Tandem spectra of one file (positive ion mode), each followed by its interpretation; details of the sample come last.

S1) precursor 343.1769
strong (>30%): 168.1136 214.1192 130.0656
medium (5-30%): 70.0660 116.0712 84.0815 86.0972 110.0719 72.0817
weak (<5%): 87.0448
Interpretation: Likely formula C18H22N4O3 ([M+H]+, ion C18H23N4O3+). Elutes at 10.4 min.
Annotated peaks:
214.1192: C9H16N3O3+
168.1136: C8H14N3O+
130.0656: C9H8N+
116.0712: C5H10NO2+
110.0719: C5H8N3+
87.0448: C4H7O2+
86.0972: C5H12N+
84.0815: C5H10N+
72.0817: C4H10N+
70.0660: C4H8N+

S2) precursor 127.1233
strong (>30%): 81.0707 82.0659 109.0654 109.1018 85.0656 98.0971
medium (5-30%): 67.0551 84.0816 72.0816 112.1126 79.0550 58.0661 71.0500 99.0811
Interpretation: Likely formula C7H14N2 ([M+H]+, ion C7H15N2+). Elutes at 10.4 min.
Annotated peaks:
98.0971: C6H12N+ (CH3N lost)
84.0816: C5H10N+ (C2H5N lost)
82.0659: C5H8N+ (C2H7N lost)
81.0707: C6H9+ (CH6N2 lost)
72.0816: C4H10N+ (C3H5N lost)
67.0551: C5H7+ (C2H8N2 lost)
58.0661: C3H8N+ (C4H7N lost)

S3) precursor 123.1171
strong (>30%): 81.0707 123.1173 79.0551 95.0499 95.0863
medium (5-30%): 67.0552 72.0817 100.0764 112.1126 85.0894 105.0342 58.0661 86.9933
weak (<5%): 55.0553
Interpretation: Ion formula C9H15+; adduct and structure open. A better scan would help confirm this. Elutes at 10.3 min.
Annotated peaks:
123.1173: precursor
95.0863: C7H11+ (C2H4 lost)
81.0707: C6H9+ (C3H6 lost)
79.0551: C6H7+ (C3H8 lost)
67.0552: C5H7+ (C4H8 lost)
55.0553: C4H7+ (C5H8 lost)

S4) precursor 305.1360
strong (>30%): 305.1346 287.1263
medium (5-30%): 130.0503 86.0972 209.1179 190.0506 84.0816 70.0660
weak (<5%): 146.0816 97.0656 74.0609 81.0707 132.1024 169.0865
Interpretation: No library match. No confident formula. Neutral losses: H2O to 287.1263. Small ions: 146.0816 C6H12NO3+, 130.0503 C5H8NO3+, 97.0656 C6H9O+, 86.0972 C5H12N+, 84.0816 C5H10N+, 81.0707 C6H9+, 74.0609 C3H8NO+, 70.0660 C4H8N+. Elutes at 10.3 min.

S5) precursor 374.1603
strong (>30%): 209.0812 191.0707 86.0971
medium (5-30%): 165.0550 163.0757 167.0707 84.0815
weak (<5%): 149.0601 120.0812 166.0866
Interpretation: Ion formula probably C20H24NO6+. Elutes at 10.3 min.
Annotated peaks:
209.0812: C11H13O4+
191.0707: C11H11O3+
167.0707: C9H11O3+
166.0866: C9H12NO2+
165.0550: C9H9O3+
163.0757: C10H11O2+
149.0601: C9H9O2+
120.0812: C8H10N+
86.0971: C5H12N+
84.0815: C5H10N+

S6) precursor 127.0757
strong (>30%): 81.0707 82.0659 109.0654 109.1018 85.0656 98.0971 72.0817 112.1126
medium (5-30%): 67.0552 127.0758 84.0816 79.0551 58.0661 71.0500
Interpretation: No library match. No confident formula. Neutral losses: H2O to 109.0654, C2H2O to 85.0656, CH2O2 to 81.0707, C2H4O2 to 67.0552. Small ions: 109.0654 C7H9O+, 85.0656 C5H9O+, 82.0659 C5H8N+, 81.0707 C6H9+, 79.0551 C6H7+, 71.0500 C4H7O+, 67.0552 C5H7+, 58.0661 C3H8N+. Elutes at 10.4 min.

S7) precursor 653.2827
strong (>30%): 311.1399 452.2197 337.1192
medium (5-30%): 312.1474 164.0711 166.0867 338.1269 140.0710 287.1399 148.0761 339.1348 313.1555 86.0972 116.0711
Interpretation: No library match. No confident formula. Small ions: 116.0711 C5H10NO2+, 86.0972 C5H12N+. Elutes at 10.3 min.

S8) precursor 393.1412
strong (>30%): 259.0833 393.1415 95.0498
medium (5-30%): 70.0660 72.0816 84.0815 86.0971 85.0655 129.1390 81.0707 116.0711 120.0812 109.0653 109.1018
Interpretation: [M+H]+ of C17H20N4O7; a weak lead is COc1cc2c(cc1C)nc1c(=O)[nH]c(=O)nc-1n2CC(O)C(O)C(O)CO or something close to it. Class: Pteridines and derivatives. Elutes at 10.4 min.
Annotated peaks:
393.1415: precursor
120.0812: C8H10N+
116.0711: C5H10NO2+
109.1018: C8H13+
109.0653: C7H9O+
95.0498: C6H7O+
86.0971: C5H12N+
85.0655: C5H9O+
84.0815: C5H10N+
81.0707: C6H9+
72.0816: C4H10N+
70.0660: C4H8N+

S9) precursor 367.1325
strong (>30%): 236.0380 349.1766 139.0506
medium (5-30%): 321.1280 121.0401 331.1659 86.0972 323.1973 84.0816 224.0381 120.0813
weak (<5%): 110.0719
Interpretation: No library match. No confident formula. Neutral losses: CH2O2 to 321.1280. Small ions: 139.0506 C6H7N2O2+, 120.0813 C8H10N+, 86.0972 C5H12N+, 84.0816 C5H10N+. Elutes at 10.3 min.

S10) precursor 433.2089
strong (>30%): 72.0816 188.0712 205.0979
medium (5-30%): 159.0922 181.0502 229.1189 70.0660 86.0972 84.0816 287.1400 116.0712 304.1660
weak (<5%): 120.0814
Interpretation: [M+H]+ of C21H28N4O6; a weak lead is CC(C)C(N)C(=O)NC(CCC(=O)O)C(=O)NC(Cc1c[nH]c2ccccc12)C(=O)O or something close to it. Class: Polypeptides. Elutes at 10.4 min.
Chance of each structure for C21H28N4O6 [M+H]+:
CC(C)C(N)C(=O)NC(CCC(=O)O)C(=O)NC(Cc1c[nH]c2ccccc12)C(=O)O 18%
CC(C)C(NC(=O)C(N)CCC(=O)O)C(=O)NC(Cc1c[nH]c2ccccc12)C(=O)O 7%
something else 75%
Annotated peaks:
304.1660: C16H22N3O3+
287.1400: C16H19N2O3+
229.1189: C10H17N2O4+
205.0979: C11H13N2O2+
188.0712: C11H10NO2+
181.0502: C9H9O4+
159.0922: C10H11N2+
120.0814: C8H10N+
116.0712: C5H10NO2+
86.0972: C5H12N+
84.0816: C5H10N+
72.0816: C4H10N+
70.0660: C4H8N+

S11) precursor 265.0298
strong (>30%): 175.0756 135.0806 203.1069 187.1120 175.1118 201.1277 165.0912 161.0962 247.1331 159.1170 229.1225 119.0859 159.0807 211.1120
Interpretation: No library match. No confident formula. Elutes at 10.3 min.

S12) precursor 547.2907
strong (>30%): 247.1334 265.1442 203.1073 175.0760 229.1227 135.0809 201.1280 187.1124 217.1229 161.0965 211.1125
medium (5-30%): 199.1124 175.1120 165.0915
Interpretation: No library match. No confident formula. Elutes at 10.3 min.

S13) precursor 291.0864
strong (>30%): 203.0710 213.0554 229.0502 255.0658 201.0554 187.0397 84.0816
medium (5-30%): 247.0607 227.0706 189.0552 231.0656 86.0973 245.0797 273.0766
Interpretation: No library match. Tentative formulas, best first: C10H16ClN4O4+, score 0.11. Neutral losses: H2O to 273.0766, 2 H2O to 255.0658, C2H4O2 to 231.0656, CH2O2 + H2O to 227.0706. Small ions: 86.0973 C5H12N+, 84.0816 C5H10N+. Elutes at 10.3 min.

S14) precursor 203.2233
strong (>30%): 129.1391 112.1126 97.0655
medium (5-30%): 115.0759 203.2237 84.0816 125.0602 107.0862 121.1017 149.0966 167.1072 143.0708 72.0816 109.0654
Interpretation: [M+H]+ of C10H26N4; best candidate, uncertain: Spermine, NCCCNCCCCNCCCN. Much of the strong signal is not assigned to this ion. Elutes at 10.4 min.

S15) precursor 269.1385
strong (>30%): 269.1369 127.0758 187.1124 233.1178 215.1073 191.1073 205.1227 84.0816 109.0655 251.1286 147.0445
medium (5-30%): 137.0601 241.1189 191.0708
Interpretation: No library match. No confident formula. Neutral losses: H2O to 251.1286, 2 H2O to 233.1178, 3 H2O to 215.1073, CH2O2 + H2O to 205.1227. Small ions: 109.0655 C7H9O+, 84.0816 C5H10N+. Elutes at 10.3 min.

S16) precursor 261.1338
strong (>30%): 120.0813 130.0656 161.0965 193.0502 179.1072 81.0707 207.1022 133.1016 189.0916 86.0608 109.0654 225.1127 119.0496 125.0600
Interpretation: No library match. No confident formula. Neutral losses: 2 H2O to 225.1127, 3 H2O to 207.1022, C6H12O6 to 81.0707. Small ions: 130.0656 C9H8N+, 120.0813 C8H10N+, 109.0654 C7H9O+, 86.0608 C4H8NO+, 81.0707 C6H9+. Elutes at 10.4 min.

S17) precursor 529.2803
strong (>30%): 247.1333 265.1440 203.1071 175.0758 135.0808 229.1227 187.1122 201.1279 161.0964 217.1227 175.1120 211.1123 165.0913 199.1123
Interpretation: Ion formula probably C30H41O8+. Elutes at 10.3 min.
Annotated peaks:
265.1440: C15H21O4+
247.1333: C15H19O3+
229.1227: C15H17O2+
217.1227: C14H17O2+
211.1123: C15H15O+
203.1071: C13H15O2+
201.1279: C14H17O+
199.1123: C14H15O+
187.1122: C13H15O+
175.1120: C12H15O+
175.0758: C11H11O2+
165.0913: C10H13O2+
161.0964: C11H13O+
135.0808: C9H11O+

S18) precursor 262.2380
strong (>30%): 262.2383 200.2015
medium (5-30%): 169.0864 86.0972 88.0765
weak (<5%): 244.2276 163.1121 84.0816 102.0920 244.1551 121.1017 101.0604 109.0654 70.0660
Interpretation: Ion formula probably C14H32NO3+. Elutes at 10.4 min.
Annotated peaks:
262.2383: precursor
244.2276: C14H30NO2+ (H2O lost)
200.2015: C12H26NO+ (C2H6O2 lost)
121.1017: C9H13+
109.0654: C7H9O+
102.0920: C5H12NO+
101.0604: C5H9O2+
88.0765: C4H10NO+
86.0972: C5H12N+
84.0816: C5H10N+
70.0660: C4H8N+

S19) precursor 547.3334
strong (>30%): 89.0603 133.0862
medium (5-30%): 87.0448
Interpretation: Likely dodecaethylene glycol, OCCOCCOCCOCCOCCOCCOCCOCCOCCOCCOCCOCCO (C24H50O13, [M+H]+). Class: Organooxygen compounds. Elutes at 10.4 min.
Chance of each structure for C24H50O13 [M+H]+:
dodecaethylene glycol, OCCOCCOCCOCCOCCOCCOCCOCCOCCOCCOCCOCCO 84%
something else 16%
Annotated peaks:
133.0862: C6H13O3+
89.0603: C4H9O2+
87.0448: C4H7O2+

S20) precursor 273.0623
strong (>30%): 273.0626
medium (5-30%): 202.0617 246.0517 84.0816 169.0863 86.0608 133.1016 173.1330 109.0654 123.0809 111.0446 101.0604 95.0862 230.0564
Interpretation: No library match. No confident formula. Neutral losses: HCN to 246.0517, HNCO to 230.0564. Small ions: 111.0446 C6H7O2+, 109.0654 C7H9O+, 101.0604 C5H9O2+, 95.0862 C7H11+, 86.0608 C4H8NO+. Elutes at 10.4 min.

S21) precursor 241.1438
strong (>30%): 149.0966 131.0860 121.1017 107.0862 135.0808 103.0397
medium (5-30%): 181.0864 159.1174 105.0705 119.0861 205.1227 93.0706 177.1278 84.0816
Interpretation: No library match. No confident formula. Neutral losses: 2 H2O to 205.1227, CH2O2 + H2O to 177.1278. Small ions: 121.1017 C9H13+, 119.0861 C9H11+, 107.0862 C8H11+, 105.0705 C8H9+, 103.0397 C4H7O3+, 93.0706 C7H9+, 84.0816 C5H10N+. Elutes at 10.3 min.

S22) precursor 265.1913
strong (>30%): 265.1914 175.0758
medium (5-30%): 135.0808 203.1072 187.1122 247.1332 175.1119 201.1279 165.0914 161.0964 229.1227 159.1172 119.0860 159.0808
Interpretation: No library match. Tentative formulas, best first: C15H25N2O2+, score 0.21. Small ions: 159.1172 C12H15+, 119.0860 C9H11+. Elutes at 10.4 min.

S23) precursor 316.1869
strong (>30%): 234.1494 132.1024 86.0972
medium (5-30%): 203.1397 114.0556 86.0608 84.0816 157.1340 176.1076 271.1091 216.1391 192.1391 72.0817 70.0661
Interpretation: Ion formula probably C14H26N3O5+. A better scan would help confirm this. Elutes at 10.4 min.

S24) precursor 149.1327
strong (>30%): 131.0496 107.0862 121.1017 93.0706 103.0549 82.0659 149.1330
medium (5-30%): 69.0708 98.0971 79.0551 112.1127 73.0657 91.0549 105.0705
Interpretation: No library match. No confident formula. Neutral losses: C2H4 to 121.1017, C3H6 to 107.0862, C4H8 to 93.0706. Small ions: 121.1017 C9H13+, 107.0862 C8H11+, 105.0705 C8H9+, 93.0706 C7H9+, 91.0549 C7H7+, 79.0551 C6H7+, 69.0708 C5H9+. Elutes at 10.4 min.

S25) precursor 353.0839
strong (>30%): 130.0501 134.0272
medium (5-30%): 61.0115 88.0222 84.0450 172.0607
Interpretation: Ion formula probably C12H21N2O6S2+. Elutes at 10.3 min.
Chance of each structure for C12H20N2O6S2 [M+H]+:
CSCSCC(NC(=O)CCC(NC(C)=O)C(=O)O)C(=O)O (in silico) 10%
something else 90%
Annotated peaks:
172.0607: C7H10NO4+
134.0272: C4H8NO2S+
130.0501: C5H8NO3+
88.0222: C3H6NS+
84.0450: C4H6NO+
61.0115: C2H5S+

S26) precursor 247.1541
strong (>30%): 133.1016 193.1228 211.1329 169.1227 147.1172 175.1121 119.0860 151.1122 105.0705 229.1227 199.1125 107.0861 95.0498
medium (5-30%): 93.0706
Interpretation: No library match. No confident formula. Neutral losses: 2 H2O to 211.1329, 3 H2O to 193.1228. Small ions: 93.0706 C7H9+. Elutes at 10.3 min.

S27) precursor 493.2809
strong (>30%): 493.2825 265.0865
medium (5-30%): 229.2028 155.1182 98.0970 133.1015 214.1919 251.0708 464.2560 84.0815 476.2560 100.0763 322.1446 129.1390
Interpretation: Likely formula C28H36N4O4 ([M+H]+, ion C28H37N4O4+). Class: 2-arylbenzofuran flavonoids. Elutes at 10.3 min.
Chance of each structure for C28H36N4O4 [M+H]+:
O=C1C2c3cc(ccc3OC2c2ccc(O)cc2)C2CC(O)=NCCCN1CCCCNCCCN2 43%
O=C1CC2NCCCNCCCCN(CCCN1)C(=O)C1c3c(cccc32)OC1c1ccc(O)cc1 6%
something else 51%
Annotated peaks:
493.2825: precursor
476.2560: C28H34N3O4+ (NH3 lost)
464.2560: C27H34N3O4+ (CH3N lost)
322.1446: C20H20NO3+
265.0865: C17H13O3+
251.0708: C16H11O3+
229.2028: C11H25N4O+
214.1919: C11H24N3O+
155.1182: C8H15N2O+
133.1015: C10H13+
129.1390: C7H17N2+
100.0763: C5H10NO+
98.0970: C6H12N+
84.0815: C5H10N+

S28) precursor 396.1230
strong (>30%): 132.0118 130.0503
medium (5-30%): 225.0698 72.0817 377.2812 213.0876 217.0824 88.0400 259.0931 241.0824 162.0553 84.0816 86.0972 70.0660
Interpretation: Ion formula probably C17H22N3O6S+. Elutes at 10.4 min.
Chance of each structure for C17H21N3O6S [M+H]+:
CC(=O)NC(CSC(CC(=O)NC(=O)Cc1ccccc1)C(N)=O)C(=O)O (in silico) 8%
CC(=O)NC(CSC(CC(N)=O)C(=O)NC(=O)Cc1ccccc1)C(=O)O (in silico) 6%
something else 86%
Annotated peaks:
259.0931: C10H15N2O6+
241.0824: C10H13N2O5+
225.0698: C10H13N2O2S+
217.0824: C8H13N2O5+
213.0876: C9H13N2O4+
162.0553: C9H8NO2+
132.0118: C4H6NO2S+
130.0503: C5H8NO3+
88.0400: C3H6NO2+
86.0972: C5H12N+
84.0816: C5H10N+
72.0817: C4H10N+
70.0660: C4H8N+

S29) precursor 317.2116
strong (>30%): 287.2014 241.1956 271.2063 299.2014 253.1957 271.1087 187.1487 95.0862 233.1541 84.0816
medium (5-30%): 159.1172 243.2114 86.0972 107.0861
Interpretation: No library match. No confident formula. Neutral losses: H2O to 299.2014, CH2O to 287.2014, CH2O2 to 271.2063, CH2O2 + H2O to 253.1957. Small ions: 159.1172 C12H15+, 107.0861 C8H11+, 95.0862 C7H11+, 86.0972 C5H12N+, 84.0816 C5H10N+. Elutes at 10.4 min.

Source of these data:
Sample origin: Mus musculus
Acquired on: Q-Exactive
Study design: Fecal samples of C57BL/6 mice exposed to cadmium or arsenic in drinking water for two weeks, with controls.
Time: 2 weeks exposure
Medium: drinking water
Strain: C57BL/6
Method: nanoLC Q-Exactive positive DDA
Material: feces
Title: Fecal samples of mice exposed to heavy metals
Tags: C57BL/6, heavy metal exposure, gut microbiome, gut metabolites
